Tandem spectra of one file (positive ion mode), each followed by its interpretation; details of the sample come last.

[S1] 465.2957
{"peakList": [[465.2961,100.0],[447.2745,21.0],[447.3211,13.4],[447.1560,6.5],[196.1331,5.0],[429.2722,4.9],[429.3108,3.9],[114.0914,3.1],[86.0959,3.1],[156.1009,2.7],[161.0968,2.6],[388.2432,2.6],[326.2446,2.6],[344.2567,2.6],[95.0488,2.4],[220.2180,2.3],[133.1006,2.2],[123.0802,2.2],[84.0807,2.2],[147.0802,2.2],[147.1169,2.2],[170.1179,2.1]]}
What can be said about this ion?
Precursor loses 2 H2O to 429.2722. Low-mass fragments fit 156.1009 C8H14NO2+, 133.1006 C10H13+, 123.0802 C8H11O+, 114.0914 C6H12NO+, 95.0488 C6H7O+, 86.0959 C5H12N+, 84.0807 C5H10N+. tR 4.5 min.

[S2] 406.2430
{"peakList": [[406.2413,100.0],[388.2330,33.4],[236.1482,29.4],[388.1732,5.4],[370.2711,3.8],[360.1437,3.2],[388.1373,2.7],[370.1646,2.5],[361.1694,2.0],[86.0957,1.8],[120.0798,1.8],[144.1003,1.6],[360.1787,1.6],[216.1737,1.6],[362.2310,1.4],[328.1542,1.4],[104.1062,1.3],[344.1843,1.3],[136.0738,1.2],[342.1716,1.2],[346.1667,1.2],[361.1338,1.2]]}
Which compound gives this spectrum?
Tentative composition C19H36NO8+. tR 4.0 min.

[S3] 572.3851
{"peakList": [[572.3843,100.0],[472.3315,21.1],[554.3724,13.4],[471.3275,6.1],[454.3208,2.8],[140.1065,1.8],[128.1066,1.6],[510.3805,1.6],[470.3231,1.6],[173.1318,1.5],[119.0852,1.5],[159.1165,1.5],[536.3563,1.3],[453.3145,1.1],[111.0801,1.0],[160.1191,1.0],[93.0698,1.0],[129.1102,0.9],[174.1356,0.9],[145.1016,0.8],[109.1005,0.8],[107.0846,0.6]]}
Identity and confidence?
Tentative composition C34H52NO6+. The selected precursor is its M+2 isotope peak. Confidence 0.81. tR 6.4 min.

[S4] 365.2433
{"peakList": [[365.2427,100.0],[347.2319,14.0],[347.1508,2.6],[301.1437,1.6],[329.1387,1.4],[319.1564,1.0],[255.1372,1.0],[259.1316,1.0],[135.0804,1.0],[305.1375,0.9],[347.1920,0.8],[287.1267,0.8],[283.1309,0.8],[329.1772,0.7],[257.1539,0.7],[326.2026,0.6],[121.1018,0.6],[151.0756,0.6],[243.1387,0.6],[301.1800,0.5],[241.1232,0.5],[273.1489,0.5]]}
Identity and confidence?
Tentative composition C20H33N2O4+. Confidence 0.77. tR 4.8 min.
Peak assignments: 365.2427 C20H33N2O4+ precursor; 347.2319 C20H31N2O3+ loss of H2O; 255.1372 C17H19O2+; 151.0756 C9H11O2+; 135.0804 C9H11O+

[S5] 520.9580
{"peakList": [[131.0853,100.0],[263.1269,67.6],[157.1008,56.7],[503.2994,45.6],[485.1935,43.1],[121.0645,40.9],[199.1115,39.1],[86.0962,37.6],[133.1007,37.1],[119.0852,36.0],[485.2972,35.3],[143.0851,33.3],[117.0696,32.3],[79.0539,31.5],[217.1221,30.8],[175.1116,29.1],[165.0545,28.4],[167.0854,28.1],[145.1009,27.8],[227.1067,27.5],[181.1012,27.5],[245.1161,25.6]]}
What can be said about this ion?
Low-mass fragments fit 157.1008 C12H13+, 145.1009 C11H13+, 143.0851 C11H11+, 133.1007 C10H13+, 131.0853 C10H11+, 121.0645 C8H9O+, 119.0852 C9H11+, 117.0696 C9H9+, 86.0962 C5H12N+, 79.0539 C6H7+. Commonly read as 86.0962 (leucine or isoleucine immonium), though other structures fit. tR 4.8 min.

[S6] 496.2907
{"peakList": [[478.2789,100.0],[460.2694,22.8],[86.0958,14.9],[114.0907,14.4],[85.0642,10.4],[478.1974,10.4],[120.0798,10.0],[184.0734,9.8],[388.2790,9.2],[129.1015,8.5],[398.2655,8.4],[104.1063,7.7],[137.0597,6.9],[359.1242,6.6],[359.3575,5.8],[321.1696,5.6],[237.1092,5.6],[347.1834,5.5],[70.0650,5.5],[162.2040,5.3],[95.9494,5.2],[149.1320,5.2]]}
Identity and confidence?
Ion C26H42NO8+, likely [M+H]+ of C26H41NO8; structure open. This scan alone may not settle the call. Confidence 0.79. tR 3.8 min.
Peak assignments: 478.2789 C26H40NO7+ loss of H2O; 347.1834 C20H27O5+; 149.1320 C11H17+; 137.0597 C8H9O2+; 120.0798 C8H10N+; 114.0907 C6H12NO+; 104.1063 C5H14NO+; 86.0958 C5H12N+; 85.0642 C5H9O+; 70.0650 C4H8N+

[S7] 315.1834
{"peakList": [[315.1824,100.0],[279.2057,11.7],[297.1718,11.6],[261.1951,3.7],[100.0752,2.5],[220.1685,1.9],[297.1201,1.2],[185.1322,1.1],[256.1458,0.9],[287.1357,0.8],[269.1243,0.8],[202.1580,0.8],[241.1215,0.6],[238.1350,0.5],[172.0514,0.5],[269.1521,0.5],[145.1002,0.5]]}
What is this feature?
Tentative formulas, best first: C16H28ClN2O2+ (83% of fragment height). Precursor loses H2O to 297.1718, HCl to 279.2057. Low-mass fragments fit 100.0752 C5H10NO+. tR 3.6 min.

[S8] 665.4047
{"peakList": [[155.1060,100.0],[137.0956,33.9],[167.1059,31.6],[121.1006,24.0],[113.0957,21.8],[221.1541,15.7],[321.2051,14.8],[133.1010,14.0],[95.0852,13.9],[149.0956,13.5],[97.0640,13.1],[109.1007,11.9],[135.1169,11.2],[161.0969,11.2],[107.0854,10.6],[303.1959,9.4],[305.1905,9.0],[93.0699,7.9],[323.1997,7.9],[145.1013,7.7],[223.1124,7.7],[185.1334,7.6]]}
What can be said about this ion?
Low-mass fragments fit 155.1060 C9H15O2+, 149.0956 C10H13O+, 137.0956 C9H13O+, 133.1010 C10H13+, 121.1006 C9H13+, 113.0957 C7H13O+, 109.1007 C8H13+, 107.0854 C8H11+, 97.0640 C6H9O+, 95.0852 C7H11+, 93.0699 C7H9+. tR 6.3 min.

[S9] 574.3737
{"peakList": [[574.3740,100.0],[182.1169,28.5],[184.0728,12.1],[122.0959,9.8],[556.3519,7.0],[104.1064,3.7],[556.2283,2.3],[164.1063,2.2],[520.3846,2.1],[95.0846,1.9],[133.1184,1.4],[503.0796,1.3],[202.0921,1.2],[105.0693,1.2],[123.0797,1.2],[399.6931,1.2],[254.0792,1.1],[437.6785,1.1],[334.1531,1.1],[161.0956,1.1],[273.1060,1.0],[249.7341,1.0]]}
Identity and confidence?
Low-mass fragments fit 164.1063 C10H14NO+, 122.0959 C8H12N+, 104.1064 C5H14NO+, 95.0846 C7H11+. tR 6.2 min.

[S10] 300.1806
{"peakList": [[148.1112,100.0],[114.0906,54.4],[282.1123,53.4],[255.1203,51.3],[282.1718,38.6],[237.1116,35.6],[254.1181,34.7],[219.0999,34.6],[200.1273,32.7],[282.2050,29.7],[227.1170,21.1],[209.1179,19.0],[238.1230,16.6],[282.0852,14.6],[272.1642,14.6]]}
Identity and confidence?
Tentative composition C15H26NO5+. tR 4.1 min.

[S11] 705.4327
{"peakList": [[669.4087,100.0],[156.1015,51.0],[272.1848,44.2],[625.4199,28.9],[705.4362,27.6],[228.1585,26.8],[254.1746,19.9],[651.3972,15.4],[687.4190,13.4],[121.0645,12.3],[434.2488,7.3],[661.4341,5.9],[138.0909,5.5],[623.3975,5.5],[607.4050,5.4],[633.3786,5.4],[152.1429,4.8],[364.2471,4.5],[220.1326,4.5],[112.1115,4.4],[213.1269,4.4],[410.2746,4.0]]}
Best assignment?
Tentative formulas, best first: C38H61N2O10+ (91% of fragment height). Precursor loses H2O to 687.4190, 2 H2O to 669.4087, 3 H2O to 651.3972. Low-mass fragments fit 156.1015 C8H14NO2+, 138.0909 C8H12NO+, 121.0645 C8H9O+. tR 5.7 min.

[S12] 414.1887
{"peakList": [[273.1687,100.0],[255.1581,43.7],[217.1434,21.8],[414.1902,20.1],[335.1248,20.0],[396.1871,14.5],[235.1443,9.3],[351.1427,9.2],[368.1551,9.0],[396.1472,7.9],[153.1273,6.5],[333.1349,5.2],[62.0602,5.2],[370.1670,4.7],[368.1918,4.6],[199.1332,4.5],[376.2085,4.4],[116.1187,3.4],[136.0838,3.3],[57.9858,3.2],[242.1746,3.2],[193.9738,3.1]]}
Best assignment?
Tentative formulas, best first: C21H29NNaO6+ (63% of fragment height). Precursor loses C2H8NO4P to 273.1687. Low-mass fragments fit 153.1273 C10H17O+, 62.0602 C2H8NO+. tR 4.6 min.

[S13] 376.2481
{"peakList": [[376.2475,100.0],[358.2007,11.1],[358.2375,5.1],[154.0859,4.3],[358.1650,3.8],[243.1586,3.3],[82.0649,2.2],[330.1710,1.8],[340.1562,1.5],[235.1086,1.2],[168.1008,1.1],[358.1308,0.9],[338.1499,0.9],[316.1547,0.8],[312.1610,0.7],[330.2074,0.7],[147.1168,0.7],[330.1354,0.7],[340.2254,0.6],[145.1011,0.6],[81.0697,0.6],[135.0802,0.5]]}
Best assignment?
Precursor loses H2O to 358.2375. Low-mass fragments fit 154.0859 C8H12NO2+, 145.1011 C11H13+, 82.0649 C5H8N+, 81.0697 C6H9+. tR 4.8 min.

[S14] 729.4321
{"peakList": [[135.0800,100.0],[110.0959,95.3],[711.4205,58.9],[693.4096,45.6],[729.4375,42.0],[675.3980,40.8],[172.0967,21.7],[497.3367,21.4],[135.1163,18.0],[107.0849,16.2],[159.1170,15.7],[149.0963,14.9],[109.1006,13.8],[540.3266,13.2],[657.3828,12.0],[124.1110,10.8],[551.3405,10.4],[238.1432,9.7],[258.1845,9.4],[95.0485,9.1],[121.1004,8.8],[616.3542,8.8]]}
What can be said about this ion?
Ion C40H61N2O10+, likely [M+H]+ of C40H60N2O10; structure open. This scan alone may not settle the call. Confidence 0.80. tR 5.4 min.
Peak assignments: 729.4375 C40H61N2O10+ precursor; 711.4205 C40H59N2O9+ loss of H2O; 693.4096 C40H57N2O8+ loss of 2 H2O; 675.3980 C40H55N2O7+ loss of 3 H2O; 657.3828 C37H55NO9+•; 540.3266 C29H48O9+•; 497.3367 C30H45N2O4+; 258.1845 C17H24NO+; 238.1432 C13H20NO3+; 172.0967 C8H14NO3+; 159.1170 C12H15+; 149.0963 C10H13O+; 135.1163 C10H15+; 135.0800 C9H11O+; 124.1110 C8H14N+; 121.1004 C9H13+; 110.0959 C7H12N+; 109.1006 C8H13+; 107.0849 C8H11+; 95.0485 C6H7O+

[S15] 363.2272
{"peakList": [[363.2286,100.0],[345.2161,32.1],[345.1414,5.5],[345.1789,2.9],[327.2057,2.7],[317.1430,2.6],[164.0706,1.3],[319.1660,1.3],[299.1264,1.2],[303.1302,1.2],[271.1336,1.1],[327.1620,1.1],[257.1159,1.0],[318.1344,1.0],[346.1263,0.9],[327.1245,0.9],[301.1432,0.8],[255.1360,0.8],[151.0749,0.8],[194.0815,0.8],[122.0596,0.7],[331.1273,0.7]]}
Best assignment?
Tentative formulas, best first: C20H31N2O4+ (33% of fragment height). The first would be C20H30N2O4 as [M+H]+. If C20H31N2O4+: fragment formulas: 345.2161 C20H29N2O3+, 327.2057 C20H27N2O2+, 164.0706 C9H10NO2+. Precursor loses H2O to 345.2161. tR 3.8 min.

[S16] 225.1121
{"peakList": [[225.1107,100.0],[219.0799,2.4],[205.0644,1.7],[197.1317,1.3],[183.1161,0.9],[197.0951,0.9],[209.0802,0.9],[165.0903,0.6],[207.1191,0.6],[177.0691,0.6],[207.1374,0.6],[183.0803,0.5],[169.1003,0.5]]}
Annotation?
Precursor loses C2H4O2 to 165.0903. Low-mass fragments fit 169.1003 C13H13+. tR 6.1 min.

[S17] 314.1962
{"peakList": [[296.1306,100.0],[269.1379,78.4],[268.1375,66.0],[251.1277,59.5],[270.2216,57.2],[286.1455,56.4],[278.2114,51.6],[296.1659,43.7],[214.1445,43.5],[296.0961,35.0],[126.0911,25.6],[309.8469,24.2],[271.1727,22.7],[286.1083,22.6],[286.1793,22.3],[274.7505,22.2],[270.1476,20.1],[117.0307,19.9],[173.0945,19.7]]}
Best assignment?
Precursor loses C2H7N to 269.1379. Low-mass fragments fit 126.0911 C7H12NO+. tR 4.7 min.

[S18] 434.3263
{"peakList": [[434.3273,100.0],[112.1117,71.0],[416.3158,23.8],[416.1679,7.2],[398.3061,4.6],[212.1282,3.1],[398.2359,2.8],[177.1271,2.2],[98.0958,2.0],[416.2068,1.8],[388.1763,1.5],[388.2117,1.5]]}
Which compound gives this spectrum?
Ion formula C26H44NO4+; adduct and structure open. This scan alone may not settle the call. Confidence 0.96. tR 6.0 min.
Peak assignments: 434.3273 C26H44NO4+ precursor; 212.1282 C11H18NO3+; 112.1117 C7H14N+

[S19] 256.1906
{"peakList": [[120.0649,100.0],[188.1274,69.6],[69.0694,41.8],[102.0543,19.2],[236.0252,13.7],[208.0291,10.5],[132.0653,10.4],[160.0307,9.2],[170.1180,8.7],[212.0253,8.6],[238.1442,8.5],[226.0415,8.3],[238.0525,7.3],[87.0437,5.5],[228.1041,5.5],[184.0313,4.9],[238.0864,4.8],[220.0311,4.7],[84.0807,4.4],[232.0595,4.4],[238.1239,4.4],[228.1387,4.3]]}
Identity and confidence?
Ion C14H26NO3+, likely [M+H]+ of C14H25NO3; structure open. Confidence 0.84. tR 4.3 min.
Peak assignments: 188.1274 C9H18NO3+ loss of C5H8; 132.0653 C5H10NO3+; 120.0649 C4H10NO3+; 102.0543 C4H8NO2+; 87.0437 C4H7O2+; 84.0807 C5H10N+; 69.0694 C5H9+

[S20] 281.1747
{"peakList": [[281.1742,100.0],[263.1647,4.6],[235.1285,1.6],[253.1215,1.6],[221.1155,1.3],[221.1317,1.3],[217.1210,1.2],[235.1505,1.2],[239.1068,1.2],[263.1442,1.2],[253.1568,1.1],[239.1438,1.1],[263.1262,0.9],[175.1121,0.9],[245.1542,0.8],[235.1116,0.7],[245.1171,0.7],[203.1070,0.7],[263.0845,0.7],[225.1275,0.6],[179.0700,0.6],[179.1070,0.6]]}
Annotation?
Ion formula C16H25O4+; adduct and structure open. tR 5.4 min.

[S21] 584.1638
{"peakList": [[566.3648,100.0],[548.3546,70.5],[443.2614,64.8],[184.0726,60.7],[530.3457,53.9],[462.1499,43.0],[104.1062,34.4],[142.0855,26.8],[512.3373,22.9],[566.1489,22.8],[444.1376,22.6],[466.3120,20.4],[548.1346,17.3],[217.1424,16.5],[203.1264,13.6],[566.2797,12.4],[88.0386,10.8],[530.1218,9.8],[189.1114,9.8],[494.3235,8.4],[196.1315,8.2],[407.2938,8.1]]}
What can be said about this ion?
Low-mass fragments fit 142.0855 C7H12NO2+, 104.1062 C5H14NO+, 88.0386 C3H6NO2+. Commonly read as 104.1062 (choline), though other structures fit. tR 6.1 min.

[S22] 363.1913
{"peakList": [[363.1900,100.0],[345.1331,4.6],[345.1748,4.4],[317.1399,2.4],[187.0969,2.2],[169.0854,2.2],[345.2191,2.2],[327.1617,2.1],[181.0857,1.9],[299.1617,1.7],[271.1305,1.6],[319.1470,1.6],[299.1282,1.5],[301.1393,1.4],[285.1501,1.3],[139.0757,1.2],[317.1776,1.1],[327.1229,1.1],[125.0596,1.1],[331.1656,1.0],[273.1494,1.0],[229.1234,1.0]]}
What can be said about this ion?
Low-mass fragments fit 169.0854 C9H13O3+, 125.0596 C7H9O2+. tR 4.5 min.

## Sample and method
Source given for the study: environmental samples
Mass spectrometer: LTQ Orbitrap Elite
Extract: PPL solid-phase extraction
Latitude and longitude as deposited: 32.87 N, 117.26 W
Material: seawater or river water
Method: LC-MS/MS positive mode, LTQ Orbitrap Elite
Setting: surf zone
Dataset: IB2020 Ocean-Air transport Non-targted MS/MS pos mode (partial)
